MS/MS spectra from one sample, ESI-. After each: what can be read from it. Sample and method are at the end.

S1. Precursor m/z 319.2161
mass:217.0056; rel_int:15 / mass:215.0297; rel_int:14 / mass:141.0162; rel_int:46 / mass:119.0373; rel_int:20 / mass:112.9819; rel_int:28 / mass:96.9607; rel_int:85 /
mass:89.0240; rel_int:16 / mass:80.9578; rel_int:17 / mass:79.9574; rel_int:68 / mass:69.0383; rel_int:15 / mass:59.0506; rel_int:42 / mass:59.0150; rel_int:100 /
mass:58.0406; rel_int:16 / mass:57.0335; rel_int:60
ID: Small ions: 89.0240 C3H5O3-, 59.0506 C3H7O-, 59.0150 C2H3O2-, 57.0335 C3H5O-. No confident formula. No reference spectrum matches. Eluted at 1.1 min. Collision energy 35.

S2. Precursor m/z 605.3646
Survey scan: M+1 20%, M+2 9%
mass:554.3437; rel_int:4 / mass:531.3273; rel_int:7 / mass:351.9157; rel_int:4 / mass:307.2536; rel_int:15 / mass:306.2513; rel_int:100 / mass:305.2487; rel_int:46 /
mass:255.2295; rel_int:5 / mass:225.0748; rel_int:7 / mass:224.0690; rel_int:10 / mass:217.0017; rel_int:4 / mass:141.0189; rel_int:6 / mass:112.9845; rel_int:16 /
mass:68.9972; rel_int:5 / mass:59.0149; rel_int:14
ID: Ion formula probably C30H55NO9P-. The selected precursor is its M+1 isotope peak. Eluted at 1.3 min. Collision energy 35.

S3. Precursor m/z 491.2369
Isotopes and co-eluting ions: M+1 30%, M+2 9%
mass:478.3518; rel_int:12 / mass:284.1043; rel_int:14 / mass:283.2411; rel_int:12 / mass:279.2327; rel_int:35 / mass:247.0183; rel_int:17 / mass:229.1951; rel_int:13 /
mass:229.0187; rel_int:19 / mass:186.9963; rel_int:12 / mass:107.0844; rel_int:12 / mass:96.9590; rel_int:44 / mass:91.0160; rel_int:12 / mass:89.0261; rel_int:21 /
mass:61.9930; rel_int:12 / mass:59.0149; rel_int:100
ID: Small ions: 59.0149 C2H3O2-. No confident formula. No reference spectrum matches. Eluted at 2.9 min. Collision energy 35.

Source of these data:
MS platform: Agilent 6530 QTOF
Run type: pooled QC
Method: lipidomics, negative mode, reversed phase C18, Agilent 6530 QTOF
Sample: sample source: Serum; chromatography: Reversed phase; Agilent ZORBAX Eclipse Plus C18 (50 x 2.1mm,1.8um); material: Blood (serum)
Title: A multi-omic census reveals obesity-associated microRNA miR-let-7 as novel instigator of adipose mitochondrial dysfunction and of intergenerational metabolic decline.
